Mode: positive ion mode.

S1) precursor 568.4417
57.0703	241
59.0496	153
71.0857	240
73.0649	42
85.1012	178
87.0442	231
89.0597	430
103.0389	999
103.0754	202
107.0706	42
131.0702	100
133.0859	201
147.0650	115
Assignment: Tentatively CCCCCCCCCCCCCCCOCCOCCOCCOCCOCCOCCOCC(=O)O or a related isomer (C29H58O9, [M+NH4]+). Likely class: Carboxylic acids and derivatives. It comes off at 8.0 min.
Annotated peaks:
- 57.0703: C4H9+
- 59.0496: C3H7O+
- 71.0857: C5H11+
- 73.0649: C4H9O+
- 85.1012: C6H13+
- 87.0442: C4H7O2+
- 89.0597: C4H9O2+
- 103.0389: C4H7O3+
- 103.0754: C5H11O2+
- 107.0706: C4H11O3+
- 131.0702: C6H11O3+
- 133.0859: C6H13O3+
- 147.0650: C6H11O4+
Candidates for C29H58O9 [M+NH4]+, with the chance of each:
- CCCCCCCCCCCCCCCOCCOCCOCCOCCOCCOCCOCC(=O)O 0.53
- none of these 0.47

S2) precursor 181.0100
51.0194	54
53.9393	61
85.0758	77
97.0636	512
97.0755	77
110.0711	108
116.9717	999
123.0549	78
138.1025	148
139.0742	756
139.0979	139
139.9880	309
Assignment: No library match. Formula: undetermined. It comes off at 11.4 min.

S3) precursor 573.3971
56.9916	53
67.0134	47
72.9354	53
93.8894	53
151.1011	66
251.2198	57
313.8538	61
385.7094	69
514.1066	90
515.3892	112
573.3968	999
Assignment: Ion formula C29H58NaO9+; adduct and structure open. Another ion of the same compound would help confirm this. It comes off at 8.0 min.

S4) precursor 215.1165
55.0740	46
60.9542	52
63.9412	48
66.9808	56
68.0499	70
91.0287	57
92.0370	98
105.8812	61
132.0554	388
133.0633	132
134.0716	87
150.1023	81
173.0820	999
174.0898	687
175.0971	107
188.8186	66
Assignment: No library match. Formula: undetermined. Small ions: 173.0820 C9H9N4+, 91.0287 C5H3N2+, 68.0499 C4H6N+. It comes off at 11.2 min.

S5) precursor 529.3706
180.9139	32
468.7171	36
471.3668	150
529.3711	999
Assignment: Ion formula probably C27H54NaO8+. It comes off at 8.0 min.
Candidates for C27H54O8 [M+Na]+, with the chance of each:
- CCCCCCC(C)CC(C)CCCCOCCOCCOCCOCCOCCOCC(=O)O 0.25
- none of these 0.75

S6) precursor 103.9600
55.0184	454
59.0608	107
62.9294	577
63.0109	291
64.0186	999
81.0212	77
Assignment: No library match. Formula: undetermined. It comes off at 10.2 min.

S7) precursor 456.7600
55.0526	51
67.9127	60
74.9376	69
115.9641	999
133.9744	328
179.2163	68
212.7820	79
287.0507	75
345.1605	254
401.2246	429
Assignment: Reads as inorganic or metal-containing ion. It comes off at 8.4 min.

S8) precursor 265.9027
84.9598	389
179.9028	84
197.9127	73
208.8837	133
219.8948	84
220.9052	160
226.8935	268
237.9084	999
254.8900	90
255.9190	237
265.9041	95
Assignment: Reads as inorganic or metal-containing ion. It comes off at 12.5 min.

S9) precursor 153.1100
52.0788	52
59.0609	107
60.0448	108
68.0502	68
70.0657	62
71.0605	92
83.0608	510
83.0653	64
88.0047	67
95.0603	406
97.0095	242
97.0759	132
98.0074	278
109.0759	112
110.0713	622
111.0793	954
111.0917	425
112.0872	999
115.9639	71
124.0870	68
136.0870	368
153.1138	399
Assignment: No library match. Formula: undetermined. Small ions: 71.0605 C3H7N2+, 70.0657 C4H8N+, 59.0609 C2H7N2+. It comes off at 10.0 min.

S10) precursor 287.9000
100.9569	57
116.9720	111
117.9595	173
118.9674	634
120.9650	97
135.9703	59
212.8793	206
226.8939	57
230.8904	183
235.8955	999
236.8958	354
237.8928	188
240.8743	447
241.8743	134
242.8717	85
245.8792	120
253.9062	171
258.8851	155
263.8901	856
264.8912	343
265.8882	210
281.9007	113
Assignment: Reads as inorganic or metal-containing ion. It comes off at 11.9 min.

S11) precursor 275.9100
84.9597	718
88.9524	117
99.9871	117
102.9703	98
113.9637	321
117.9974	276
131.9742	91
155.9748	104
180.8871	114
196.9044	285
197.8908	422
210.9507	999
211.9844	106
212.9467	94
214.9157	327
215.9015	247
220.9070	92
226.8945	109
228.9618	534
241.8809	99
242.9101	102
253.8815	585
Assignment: Reads as inorganic or metal-containing ion. It comes off at 12.0 min.

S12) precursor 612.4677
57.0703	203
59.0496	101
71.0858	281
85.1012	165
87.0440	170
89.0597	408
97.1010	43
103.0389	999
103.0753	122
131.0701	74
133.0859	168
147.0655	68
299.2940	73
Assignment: Tentatively CCCCCCCCCCCCCCCOCCOCCOCCOCCOCCOCCOCCOCC(=O)O or a related isomer (C31H62O10, [M+NH4]+). Likely class: Carboxylic acids and derivatives. It comes off at 7.9 min.
Annotated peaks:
- 57.0703: C4H9+
- 59.0496: C3H7O+
- 71.0858: C5H11+
- 85.1012: C6H13+
- 87.0440: C4H7O2+
- 89.0597: C4H9O2+
- 97.1010: C7H13+
- 103.0389: C4H7O3+
- 103.0753: C5H11O2+
- 131.0701: C6H11O3+
- 133.0859: C6H13O3+
- 147.0655: C6H11O4+
- 299.2940: C19H39O2+
Candidates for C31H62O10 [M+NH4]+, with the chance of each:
- CCCCCCCCCCCCCCCOCCOCCOCCOCCOCCOCCOCCOCC(=O)O 0.64
- none of these 0.36

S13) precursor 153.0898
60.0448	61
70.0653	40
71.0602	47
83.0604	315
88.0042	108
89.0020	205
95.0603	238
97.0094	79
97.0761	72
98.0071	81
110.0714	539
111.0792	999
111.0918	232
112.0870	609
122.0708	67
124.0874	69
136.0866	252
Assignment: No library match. Formula: undetermined. Neutral losses: C2H2O to 111.0792. Small ions: 136.0866 C7H10N3+, 122.0708 C6H8N3+, 112.0870 C5H10N3+, 111.0918 C6H11N2+, 110.0714 C5H8N3+, 97.0761 C5H9N2+, 95.0603 C5H7N2+, 83.0604 C4H7N2+. Possible markers: 110.0714 (histidine immonium). It comes off at 9.8 min.

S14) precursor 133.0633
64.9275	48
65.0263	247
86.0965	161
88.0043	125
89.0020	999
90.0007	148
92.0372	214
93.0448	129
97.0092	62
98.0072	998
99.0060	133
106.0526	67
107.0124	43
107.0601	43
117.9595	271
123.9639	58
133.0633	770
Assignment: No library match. Formula: undetermined. Small ions: 93.0448 C5H5N2+. It comes off at 9.7 min.

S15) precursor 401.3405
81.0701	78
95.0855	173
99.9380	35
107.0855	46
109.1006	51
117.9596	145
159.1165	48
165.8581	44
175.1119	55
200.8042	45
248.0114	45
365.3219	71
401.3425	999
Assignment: Likely formula C27H44O2 ([M+H]+, ion C27H45O2+). It comes off at 8.6 min.
Annotated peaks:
- 81.0701: C6H9+
- 95.0855: C7H11+
- 107.0855: C8H11+
- 109.1006: C8H13+
- 159.1165: C12H15+
- 175.1119: C12H15O+
- 401.3425: C27H45O2+ (precursor)
Candidates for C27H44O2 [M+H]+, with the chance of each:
- Calcidiol, C=C1CCC(O)CC1=CC=C1CCCC2(C)C1CCC2C(C)CCCC(C)(C)O 0.29
- Gefarnate, CC(C)=CCCC(C)=CCCC(C)=CCCC(=O)OCC=C(C)CCC=C(C)C 0.13
- 7-Oxocholesterol, CC(C)CCCC(C)C1CCC2C3C(=O)C=C4CC(O)CCC4(C)C3CCC12C 0.09
- CC(C)CCCC(C)C1CCC2C3CC=C4CC(O)CC(=O)C4(C)C3CCC12C 0.08
- CC(C)CCCC(C)C1CCC2C3C(=O)C=C4CCCC(O)C4(C)C3CCC12C 0.04
- none of these 0.37

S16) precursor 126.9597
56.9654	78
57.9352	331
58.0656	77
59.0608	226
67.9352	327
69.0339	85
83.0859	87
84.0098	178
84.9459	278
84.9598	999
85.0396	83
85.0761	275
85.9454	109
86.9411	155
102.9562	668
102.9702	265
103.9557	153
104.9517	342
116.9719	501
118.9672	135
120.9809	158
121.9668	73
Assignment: Reads as inorganic or metal-containing ion. It comes off at 11.9 min.

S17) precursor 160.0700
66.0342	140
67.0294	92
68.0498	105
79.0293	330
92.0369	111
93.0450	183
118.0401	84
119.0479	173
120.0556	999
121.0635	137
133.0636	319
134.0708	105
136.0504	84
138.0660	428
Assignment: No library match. Formula: undetermined. Small ions: 67.0294 C3H3N2+. It comes off at 11.0 min.

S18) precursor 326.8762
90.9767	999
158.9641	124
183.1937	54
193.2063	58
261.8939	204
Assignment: Probably not a sample metabolite as such: salt cluster ion, C2H6O6Cl2Na4K+. It comes off at 11.2 min.

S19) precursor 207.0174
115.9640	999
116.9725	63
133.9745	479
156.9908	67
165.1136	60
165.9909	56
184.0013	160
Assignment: Reads as inorganic or metal-containing ion. This scan alone may not settle the call. It comes off at 8.5 min.

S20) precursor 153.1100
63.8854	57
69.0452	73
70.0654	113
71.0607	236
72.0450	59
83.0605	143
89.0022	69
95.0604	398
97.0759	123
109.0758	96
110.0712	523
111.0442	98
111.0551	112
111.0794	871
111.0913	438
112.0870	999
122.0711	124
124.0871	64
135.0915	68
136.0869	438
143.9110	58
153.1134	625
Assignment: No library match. Formula: undetermined. Small ions: 71.0607 C3H7N2+, 70.0654 C4H8N+. It comes off at 10.5 min.

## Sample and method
Organism: Homo sapiens
Acquired on: Q Exactive
Study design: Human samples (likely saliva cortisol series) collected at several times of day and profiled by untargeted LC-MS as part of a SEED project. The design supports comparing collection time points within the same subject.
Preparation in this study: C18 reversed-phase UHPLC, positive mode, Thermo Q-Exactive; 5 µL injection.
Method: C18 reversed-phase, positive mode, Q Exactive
Time: 10:00
Study: SEED - - part 1 Jan 2018
